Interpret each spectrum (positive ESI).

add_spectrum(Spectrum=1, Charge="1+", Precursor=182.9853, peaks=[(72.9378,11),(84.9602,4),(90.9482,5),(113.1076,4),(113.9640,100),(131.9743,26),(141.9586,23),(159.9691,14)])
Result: Reads as inorganic or metal-containing ion. (p = 0.80). It comes off at 242 s.

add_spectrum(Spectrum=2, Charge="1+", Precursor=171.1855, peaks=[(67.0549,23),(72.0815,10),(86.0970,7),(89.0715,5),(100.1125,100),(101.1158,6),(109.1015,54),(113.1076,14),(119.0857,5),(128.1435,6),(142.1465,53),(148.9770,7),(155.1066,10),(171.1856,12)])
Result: C10H23N2+; most likely C10H22N2 as [M+H]+. No structure assigned. (p = 0.84). It comes off at 243 s.
Fragment ions: m/z 171.1856 precursor; m/z 128.1435 C8H18N+ loss of C2H5N; m/z 113.1076 C6H13N2+ loss of C4H10; m/z 100.1125 C6H14N+ loss of C4H9N; m/z 86.0970 C5H12N+ loss of C5H11N; m/z 72.0815 C4H10N+ loss of C6H13N; m/z 67.0549 C5H7+ loss of C5H16N2

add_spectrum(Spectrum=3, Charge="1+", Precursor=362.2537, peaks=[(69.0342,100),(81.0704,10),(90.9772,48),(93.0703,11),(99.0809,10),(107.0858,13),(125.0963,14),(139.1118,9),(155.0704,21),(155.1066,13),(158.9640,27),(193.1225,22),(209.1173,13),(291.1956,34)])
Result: C18H36NO6+; most likely C18H32O6 as [M+NH4]+. No structure assigned. (p = 0.84). It comes off at 246 s.
Fragment ions: m/z 291.1956 C18H27O3+ loss of H9NO3; m/z 193.1225 C12H17O2+ loss of C6H19NO4; m/z 155.1066 C9H15O2+; m/z 155.0704 C8H11O3+; m/z 139.1118 C9H15O+; m/z 125.0963 C8H13O+; m/z 107.0858 C8H11+; m/z 99.0809 C6H11O+; m/z 93.0703 C7H9+; m/z 81.0704 C6H9+; m/z 69.0342 C4H5O+

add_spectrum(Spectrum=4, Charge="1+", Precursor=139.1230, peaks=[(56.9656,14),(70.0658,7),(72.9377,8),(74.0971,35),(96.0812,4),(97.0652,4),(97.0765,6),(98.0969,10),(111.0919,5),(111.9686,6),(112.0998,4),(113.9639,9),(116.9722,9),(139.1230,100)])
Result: Best ion formula, uncertain: C8H15N2+. The call may need more than this one scan. (p = 0.78). It comes off at 247 s.
Chance of each structure for C8H14N2 [M+H]+: 17% 5-methyl-6-propyl-2,3-dihydropyrazine, CCCC1=NCCN=C1C; 83% other
Fragment ions: m/z 139.1230 precursor; m/z 111.0919 C6H11N2+ loss of C2H4; m/z 98.0969 C6H12N+ loss of C2H3N; m/z 97.0765 C5H9N2+ loss of C3H6; m/z 96.0812 C6H10N+ loss of C2H5N; m/z 74.0971 C4H12N+ loss of C4H3N; m/z 70.0658 C4H8N+ loss of C4H7N

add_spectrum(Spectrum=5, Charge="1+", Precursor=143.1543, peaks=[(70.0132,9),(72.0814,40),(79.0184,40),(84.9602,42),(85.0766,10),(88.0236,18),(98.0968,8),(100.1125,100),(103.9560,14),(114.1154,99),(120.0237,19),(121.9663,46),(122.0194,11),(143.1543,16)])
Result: C8H19N2+; most likely C8H18N2 as [M+H]+. No structure assigned. (p = 0.73). It comes off at 248 s.
Fragment ions: m/z 143.1543 precursor; m/z 100.1125 C6H14N+ loss of C2H5N; m/z 98.0968 C6H12N+ loss of C2H7N; m/z 85.0766 C4H9N2+ loss of C4H10; m/z 72.0814 C4H10N+ loss of C4H9N

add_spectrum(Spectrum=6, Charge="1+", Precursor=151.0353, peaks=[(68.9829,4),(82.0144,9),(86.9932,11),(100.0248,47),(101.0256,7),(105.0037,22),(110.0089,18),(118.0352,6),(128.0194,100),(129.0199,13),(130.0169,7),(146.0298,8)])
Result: Likely magnesium adduct ion: MgC5H7N2O2+. (p = 0.79). It comes off at 248 s.

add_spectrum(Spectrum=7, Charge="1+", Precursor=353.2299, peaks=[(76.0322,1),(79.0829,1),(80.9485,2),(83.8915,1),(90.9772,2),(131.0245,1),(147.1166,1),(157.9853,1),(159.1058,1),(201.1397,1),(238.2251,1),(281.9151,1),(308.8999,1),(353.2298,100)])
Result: Ion formula C18H34NaO5+; adduct and structure open. Another ion of the same compound would help confirm this. It comes off at 248 s.

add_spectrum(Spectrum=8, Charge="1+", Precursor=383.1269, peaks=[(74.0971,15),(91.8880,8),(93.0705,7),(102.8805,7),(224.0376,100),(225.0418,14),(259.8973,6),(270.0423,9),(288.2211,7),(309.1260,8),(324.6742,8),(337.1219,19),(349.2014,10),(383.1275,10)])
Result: Precursor loses CH2O2 to 337.1219. Small ions: 93.0705 C7H9+. It comes off at 249 s.

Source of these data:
Species: Homo sapiens
MS platform: Q Exactive
Study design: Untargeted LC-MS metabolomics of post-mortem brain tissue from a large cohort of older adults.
Material: brain tissue
Data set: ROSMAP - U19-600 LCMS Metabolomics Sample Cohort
Tags: brain
